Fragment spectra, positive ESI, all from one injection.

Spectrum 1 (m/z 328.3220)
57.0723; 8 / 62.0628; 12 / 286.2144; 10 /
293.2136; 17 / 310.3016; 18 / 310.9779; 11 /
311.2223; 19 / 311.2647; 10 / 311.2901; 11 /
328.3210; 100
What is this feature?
Ion formula probably C20H42NO2+. This scan alone may not settle the call. RT = 3.4 min

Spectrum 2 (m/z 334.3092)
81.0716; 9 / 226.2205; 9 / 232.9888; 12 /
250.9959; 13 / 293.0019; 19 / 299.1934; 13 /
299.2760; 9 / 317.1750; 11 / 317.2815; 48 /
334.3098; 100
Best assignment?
Composition C22H40NO+; not identified further. This scan alone may not settle the call. RT = 3.4 min

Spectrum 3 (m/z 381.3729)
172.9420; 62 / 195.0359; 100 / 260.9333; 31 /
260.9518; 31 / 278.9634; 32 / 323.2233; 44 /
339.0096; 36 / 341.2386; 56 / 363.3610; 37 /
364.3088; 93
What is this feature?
Ion formula probably C25H49O2+. This scan alone may not settle the call. RT = 3.4 min

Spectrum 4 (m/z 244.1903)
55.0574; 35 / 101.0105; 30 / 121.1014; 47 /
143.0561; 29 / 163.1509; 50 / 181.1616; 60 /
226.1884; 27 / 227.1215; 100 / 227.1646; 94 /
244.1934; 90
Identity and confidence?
Mass differences fit NH3 to 227.1646. Formula: undetermined. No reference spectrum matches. RT = 3.4 min

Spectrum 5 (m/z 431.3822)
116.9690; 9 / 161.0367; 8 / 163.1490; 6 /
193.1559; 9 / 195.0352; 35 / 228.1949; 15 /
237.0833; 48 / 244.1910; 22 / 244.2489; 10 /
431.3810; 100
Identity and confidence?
Fragments with one fitting formula: 163.1490 C12H19+. Formula: undetermined. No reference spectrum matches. RT = 3.4 min

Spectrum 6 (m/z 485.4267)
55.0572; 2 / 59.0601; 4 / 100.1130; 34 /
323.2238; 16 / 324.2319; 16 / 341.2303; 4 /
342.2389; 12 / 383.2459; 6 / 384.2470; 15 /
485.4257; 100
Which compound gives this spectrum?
Fragments with one fitting formula: 100.1130 C6H14N+, 59.0601 C2H7N2+. Formula: undetermined. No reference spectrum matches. RT = 3.4 min

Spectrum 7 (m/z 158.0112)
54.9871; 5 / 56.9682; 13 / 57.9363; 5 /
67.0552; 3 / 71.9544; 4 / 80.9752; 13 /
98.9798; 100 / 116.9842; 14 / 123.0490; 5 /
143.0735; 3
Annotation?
Likely inorganic or metal-containing ion. RT = 3.5 min

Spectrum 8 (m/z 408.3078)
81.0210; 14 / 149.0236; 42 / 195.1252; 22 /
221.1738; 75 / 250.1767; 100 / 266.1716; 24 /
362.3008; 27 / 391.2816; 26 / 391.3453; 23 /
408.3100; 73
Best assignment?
Ion formula probably C24H42NO4+. This scan alone may not settle the call. RT = 3.5 min

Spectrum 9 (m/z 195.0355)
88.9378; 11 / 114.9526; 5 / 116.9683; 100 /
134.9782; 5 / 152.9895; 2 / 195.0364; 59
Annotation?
Likely inorganic or metal-containing ion. RT = 3.5 min

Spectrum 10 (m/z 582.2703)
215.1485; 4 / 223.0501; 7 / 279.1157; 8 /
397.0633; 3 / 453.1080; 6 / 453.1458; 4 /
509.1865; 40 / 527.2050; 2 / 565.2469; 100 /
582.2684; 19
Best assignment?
Ion formula probably C29H46NO7P2+. RT = 3.6 min.
Assigned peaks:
- 565.2469 C29H43O7P2+
- 509.1865 C25H35O7P2+
- 223.0501 C4H17O6P2+

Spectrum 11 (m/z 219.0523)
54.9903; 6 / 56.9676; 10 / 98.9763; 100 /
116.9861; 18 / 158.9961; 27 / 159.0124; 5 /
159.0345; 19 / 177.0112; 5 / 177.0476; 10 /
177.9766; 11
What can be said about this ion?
Likely metal adduct ion. RT = 3.6 min

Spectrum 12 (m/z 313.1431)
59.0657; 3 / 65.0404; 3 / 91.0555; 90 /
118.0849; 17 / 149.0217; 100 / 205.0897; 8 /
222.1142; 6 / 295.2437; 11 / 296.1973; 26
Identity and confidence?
Ion formula probably C19H21O4+. This scan alone may not settle the call. RT = 3.6 min

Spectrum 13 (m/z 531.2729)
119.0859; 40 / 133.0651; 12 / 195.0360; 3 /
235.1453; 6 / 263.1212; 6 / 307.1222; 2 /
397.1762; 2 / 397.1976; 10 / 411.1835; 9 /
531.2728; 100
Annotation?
Ion formula probably C33H39O6+. Another ion of the same compound would help confirm this. RT = 3.6 min.
Assigned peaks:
- 531.2728 C33H39O6+ (precursor)
- 411.1835 C24H27O6+
- 397.1976 C31H25+
- 133.0651 C9H9O+
- 119.0859 C9H11+

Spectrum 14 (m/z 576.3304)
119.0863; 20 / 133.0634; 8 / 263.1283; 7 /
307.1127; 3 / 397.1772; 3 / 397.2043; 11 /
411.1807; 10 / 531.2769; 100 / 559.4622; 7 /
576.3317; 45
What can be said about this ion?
Mass differences fit C2H7N to 531.2769. Fragments with one fitting formula: 119.0863 C9H11+. Formula: undetermined. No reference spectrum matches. RT = 3.6 min

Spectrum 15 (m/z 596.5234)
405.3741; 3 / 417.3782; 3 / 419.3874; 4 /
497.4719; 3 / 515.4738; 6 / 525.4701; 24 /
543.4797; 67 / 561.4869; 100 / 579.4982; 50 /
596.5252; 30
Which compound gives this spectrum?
Ion formula probably C36H70NO5+. RT = 3.6 min.
Assigned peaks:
- 596.5252 C36H70NO5+ (precursor)
- 579.4982 C36H67O5+
- 561.4869 C36H65O4+
- 543.4797 C36H63O3+
- 525.4701 C36H61O2+
- 419.3874 C28H51O2+

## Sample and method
Organism or sample type: Homo sapiens
Clinical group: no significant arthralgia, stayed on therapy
Time: 3 months
Treatment: aromatase inhibitor therapy
Method: positive mode
Material: serum
Dataset: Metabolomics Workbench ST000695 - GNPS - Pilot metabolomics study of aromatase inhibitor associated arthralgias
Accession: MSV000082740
